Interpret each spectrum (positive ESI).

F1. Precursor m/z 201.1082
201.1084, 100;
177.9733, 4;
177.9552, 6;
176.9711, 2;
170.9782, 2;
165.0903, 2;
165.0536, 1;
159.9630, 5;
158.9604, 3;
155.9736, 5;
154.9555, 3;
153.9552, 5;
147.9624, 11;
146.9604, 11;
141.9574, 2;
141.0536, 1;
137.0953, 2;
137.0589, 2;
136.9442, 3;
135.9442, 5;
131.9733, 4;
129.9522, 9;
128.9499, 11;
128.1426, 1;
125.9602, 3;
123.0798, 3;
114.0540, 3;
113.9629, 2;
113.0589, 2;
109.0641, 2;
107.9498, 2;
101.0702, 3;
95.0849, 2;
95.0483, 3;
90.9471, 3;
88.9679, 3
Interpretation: By mass alone: 141.0536 C7H9O3+. Observed at 2.4 min.

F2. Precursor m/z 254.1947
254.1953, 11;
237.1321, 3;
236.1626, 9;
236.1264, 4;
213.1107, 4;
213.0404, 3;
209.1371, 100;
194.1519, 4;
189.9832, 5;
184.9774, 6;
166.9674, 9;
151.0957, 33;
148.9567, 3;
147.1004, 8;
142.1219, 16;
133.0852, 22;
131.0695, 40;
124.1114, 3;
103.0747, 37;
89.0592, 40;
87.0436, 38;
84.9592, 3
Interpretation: Best ion formula, uncertain: C11H28NO5+. Observed at 2.4 min.
Peaks:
- 254.1953 = C11H28NO5+ precursor
- 209.1371 = C9H21O5+ loss of C2H7N
- 151.0957 = C6H15O4+ loss of C5H13NO
- 133.0852 = C6H13O3+ loss of C5H15NO2
- 131.0695 = C6H11O3+ loss of C5H17NO2
- 103.0747 = C5H11O2+ loss of C6H17NO3
- 89.0592 = C4H9O2+ loss of C7H19NO3
- 87.0436 = C4H7O2+ loss of C7H21NO3

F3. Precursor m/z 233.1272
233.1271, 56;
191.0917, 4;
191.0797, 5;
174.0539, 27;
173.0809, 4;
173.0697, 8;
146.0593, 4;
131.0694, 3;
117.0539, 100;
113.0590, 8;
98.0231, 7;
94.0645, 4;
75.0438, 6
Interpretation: Losses from the precursor: C3H9N to 174.0539. By mass alone: 113.0590 C6H9O2+, 98.0231 C4H4NO2+, 75.0438 C3H7O2+. Observed at 2.4 min.

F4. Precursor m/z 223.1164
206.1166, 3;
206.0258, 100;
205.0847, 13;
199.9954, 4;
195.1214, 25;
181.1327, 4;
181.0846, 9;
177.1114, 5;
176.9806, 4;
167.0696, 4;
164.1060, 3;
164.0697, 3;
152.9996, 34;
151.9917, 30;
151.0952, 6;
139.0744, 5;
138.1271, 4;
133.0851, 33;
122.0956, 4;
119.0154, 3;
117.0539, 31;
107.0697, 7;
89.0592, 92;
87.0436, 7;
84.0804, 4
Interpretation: Likely formula C9H18O6 ([M+H]+, ion C9H19O6+). Observed at 2.5 min.
Peaks:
- 195.1214 = C8H19O5+ loss of CO
- 177.1114 = C8H17O4+ loss of CH2O2
- 151.0952 = C6H15O4+ loss of C3H4O2
- 139.0744 = C8H11O2+ loss of CH8O4
- 133.0851 = C6H13O3+ loss of C3H6O3
- 117.0539 = C5H9O3+ loss of C4H10O3
- 107.0697 = C4H11O3+ loss of C5H8O3
- 89.0592 = C4H9O2+ loss of C5H10O4
- 87.0436 = C4H7O2+ loss of C5H12O4
Chance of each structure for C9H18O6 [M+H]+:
- 20% 2-[2-[2-(2-hydroxyethoxy)ethoxy]ethoxy]ethyl formate, O=COCCOCCOCCOCCO
- 80% other

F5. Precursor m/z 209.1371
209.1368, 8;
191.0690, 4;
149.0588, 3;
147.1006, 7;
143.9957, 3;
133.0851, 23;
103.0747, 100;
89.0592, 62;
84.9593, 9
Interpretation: Likely COCCOCCOCCOCCO (C9H20O5, [M+H]+). Class: Organooxygen compounds. Observed at 2.5 min.
Peaks:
- 209.1368 = C9H21O5+ precursor
- 147.1006 = C7H15O3+ loss of C2H6O2
- 133.0851 = C6H13O3+ loss of C3H8O2
- 103.0747 = C5H11O2+ loss of C4H10O3
- 89.0592 = C4H9O2+ loss of C5H12O3
Chance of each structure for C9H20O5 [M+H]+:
- 82% COCCOCCOCCOCCO
- 18% other

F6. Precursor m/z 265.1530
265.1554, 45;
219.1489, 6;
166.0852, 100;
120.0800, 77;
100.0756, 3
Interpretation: [M+H]+ of C14H20N2O3; a weak lead is 2-(5-aminopentanoylamino)-3-phenylpropanoic acid, NCCCCC(=O)NC(Cc1ccccc1)C(=O)O or something close to it. Observed at 2.5 min.
Peaks:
- 265.1554 = C14H21N2O3+ precursor
- 166.0852 = C9H12NO2+ loss of C5H9NO
- 120.0800 = C8H10N+ loss of C6H11NO3
Chance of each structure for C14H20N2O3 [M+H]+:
- 24% 2-(5-aminopentanoylamino)-3-phenylpropanoic acid, NCCCCC(=O)NC(Cc1ccccc1)C(=O)O
- 11% 2-(4-aminopentanoylamino)-3-phenylpropanoic acid, CC(N)CCC(=O)NC(Cc1ccccc1)C(=O)O
- 4% 2-[(4-amino-2-methylbutanoyl)amino]-3-phenylpropanoic acid, CC(CCN)C(=O)NC(Cc1ccccc1)C(=O)O
- 61% other

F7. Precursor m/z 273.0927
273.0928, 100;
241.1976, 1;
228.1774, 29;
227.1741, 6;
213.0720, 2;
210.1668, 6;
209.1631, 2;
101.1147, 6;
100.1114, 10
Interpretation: Ion formula C10H18NaO7+; adduct and structure open. This ion alone may not settle the call. Observed at 2.6 min.

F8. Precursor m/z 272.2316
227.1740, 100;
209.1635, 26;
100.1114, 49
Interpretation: Losses from the precursor: C2H7N to 227.1740. Tentative formulas, best first: C14H30N3O2+, score 0.79. If right, neutral C14H29N3O2, [M+H]+. Assuming C14H30N3O2+: main product ions: 227.1740 C12H23N2O2+, 209.1635 C12H21N2O+, 100.1114 C6H14N+. Observed at 2.6 min.

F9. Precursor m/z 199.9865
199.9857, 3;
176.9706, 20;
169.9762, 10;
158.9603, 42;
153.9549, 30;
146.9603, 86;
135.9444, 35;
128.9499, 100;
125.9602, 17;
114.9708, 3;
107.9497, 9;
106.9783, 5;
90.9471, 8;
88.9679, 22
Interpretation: Reads as inorganic or metal-containing ion. Observed at 2.6 min.

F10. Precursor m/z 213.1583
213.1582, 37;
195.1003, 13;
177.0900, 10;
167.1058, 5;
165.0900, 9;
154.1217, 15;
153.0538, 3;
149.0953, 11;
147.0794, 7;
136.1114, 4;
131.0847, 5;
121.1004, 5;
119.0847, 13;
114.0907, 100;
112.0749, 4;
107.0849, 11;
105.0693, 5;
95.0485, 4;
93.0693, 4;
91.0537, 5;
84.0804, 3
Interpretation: Likely formula C11H20N2O2 ([M+H]+, ion C11H21N2O2+). Observed at 2.6 min.
Peaks:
- 213.1582 = C11H21N2O2+ precursor
- 167.1058 = C10H15O2+ loss of CH6N2
- 154.1217 = C9H16NO+ loss of C2H5NO
- 149.0953 = C10H13O+ loss of CH8N2O
- 136.1114 = C9H14N+ loss of C2H7NO2
- 131.0847 = C10H11+ loss of CH10N2O2
- 121.1004 = C9H13+ loss of C2H8N2O2
- 119.0847 = C9H11+ loss of C2H10N2O2
- 114.0907 = C6H12NO+ loss of C5H9NO
- 112.0749 = C6H10NO+ loss of C5H11NO
- 107.0849 = C8H11+ loss of C3H10N2O2
- 105.0693 = C8H9+ loss of C3H12N2O2
- 91.0537 = C7H7+ loss of C4H14N2O2

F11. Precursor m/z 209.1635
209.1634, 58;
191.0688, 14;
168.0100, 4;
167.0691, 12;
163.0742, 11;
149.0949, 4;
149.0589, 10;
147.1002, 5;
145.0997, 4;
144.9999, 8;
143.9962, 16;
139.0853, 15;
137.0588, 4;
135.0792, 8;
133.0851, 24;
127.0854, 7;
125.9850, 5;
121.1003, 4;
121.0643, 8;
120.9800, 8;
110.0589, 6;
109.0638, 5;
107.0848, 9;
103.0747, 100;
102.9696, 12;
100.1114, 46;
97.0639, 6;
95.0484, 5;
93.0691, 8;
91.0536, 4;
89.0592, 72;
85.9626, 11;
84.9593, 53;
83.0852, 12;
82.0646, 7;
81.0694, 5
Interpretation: Ion formula C12H21N2O+; adduct and structure open. This scan alone may not settle the call. Much of the strong signal is not assigned to this ion. Observed at 2.6 min.

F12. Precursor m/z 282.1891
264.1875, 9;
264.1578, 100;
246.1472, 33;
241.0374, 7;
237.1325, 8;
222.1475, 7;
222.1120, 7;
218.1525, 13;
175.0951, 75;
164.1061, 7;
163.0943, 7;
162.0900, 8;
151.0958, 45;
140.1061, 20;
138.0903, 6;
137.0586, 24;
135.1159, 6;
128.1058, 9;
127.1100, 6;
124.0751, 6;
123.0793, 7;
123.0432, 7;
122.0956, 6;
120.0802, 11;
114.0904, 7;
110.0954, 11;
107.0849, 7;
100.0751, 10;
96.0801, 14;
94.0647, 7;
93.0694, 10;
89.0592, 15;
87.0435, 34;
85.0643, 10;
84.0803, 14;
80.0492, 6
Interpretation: Ion formula C12H28NO6+; adduct and structure open. This ion alone may not settle the call. Observed at 2.6 min.

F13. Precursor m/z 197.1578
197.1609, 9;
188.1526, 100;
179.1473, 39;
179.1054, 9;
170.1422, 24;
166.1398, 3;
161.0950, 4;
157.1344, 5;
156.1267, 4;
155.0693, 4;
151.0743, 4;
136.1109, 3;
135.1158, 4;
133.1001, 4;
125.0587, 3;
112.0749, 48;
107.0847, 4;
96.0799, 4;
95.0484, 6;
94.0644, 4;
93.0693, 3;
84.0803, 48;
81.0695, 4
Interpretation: Losses from the precursor: H2O to 179.1473. Observed at 2.7 min.

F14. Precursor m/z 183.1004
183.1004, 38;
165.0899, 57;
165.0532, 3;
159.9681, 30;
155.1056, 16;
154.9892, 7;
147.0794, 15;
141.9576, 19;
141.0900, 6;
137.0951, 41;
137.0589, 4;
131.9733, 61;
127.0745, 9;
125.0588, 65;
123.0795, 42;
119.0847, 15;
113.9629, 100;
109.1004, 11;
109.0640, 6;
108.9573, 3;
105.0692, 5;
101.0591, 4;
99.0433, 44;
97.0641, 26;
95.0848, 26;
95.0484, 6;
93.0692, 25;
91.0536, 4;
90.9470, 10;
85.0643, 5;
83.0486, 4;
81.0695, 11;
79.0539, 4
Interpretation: Likely formula C10H14O3 ([M+H]+, ion C10H15O3+). Observed at 2.9 min.
Peaks:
- 183.1004 = C10H15O3+ precursor
- 165.0899 = C10H13O2+ loss of H2O
- 155.1056 = C9H15O2+ loss of CO
- 147.0794 = C10H11O+ loss of 2 H2O
- 141.0900 = C8H13O2+ loss of C2H2O
- 137.0951 = C9H13O+ loss of CH2O2
- 137.0589 = C8H9O2+ loss of C2H6O
- 127.0745 = C7H11O2+ loss of C3H4O
- 125.0588 = C7H9O2+ loss of C3H6O
- 123.0795 = C8H11O+ loss of C2H4O2
- 119.0847 = C9H11+ loss of CH2O2 + H2O
- 109.1004 = C8H13+ loss of C2H2O3
- 109.0640 = C7H9O+ loss of C3H6O2
- 105.0692 = C8H9+ loss of C2H6O3
- 101.0591 = C5H9O2+ loss of C5H6O
- 99.0433 = C5H7O2+ loss of C5H8O
- 97.0641 = C6H9O+ loss of C4H6O2
- 95.0848 = C7H11+ loss of C3H4O3
- 95.0484 = C6H7O+ loss of C4H8O2
- 93.0692 = C7H9+ loss of C3H6O3
- 91.0536 = C7H7+ loss of C3H8O3
- 85.0643 = C5H9O+ loss of C5H6O2
- 81.0695 = C6H9+ loss of C4H6O3

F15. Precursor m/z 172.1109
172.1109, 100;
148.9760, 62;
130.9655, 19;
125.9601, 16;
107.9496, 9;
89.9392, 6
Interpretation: Reads as inorganic or metal-containing ion. Observed at 2.9 min.

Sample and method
Source given for the study: environmental samples
Acquired on: Q Exactive
Preparation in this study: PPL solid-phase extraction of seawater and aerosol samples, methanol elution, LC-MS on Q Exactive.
Sample metadata: extract: PPL solid-phase extraction, methanol elution; time: bloom 1
Study: IIN - MART2018 Sea Spray Aerosol
Tags: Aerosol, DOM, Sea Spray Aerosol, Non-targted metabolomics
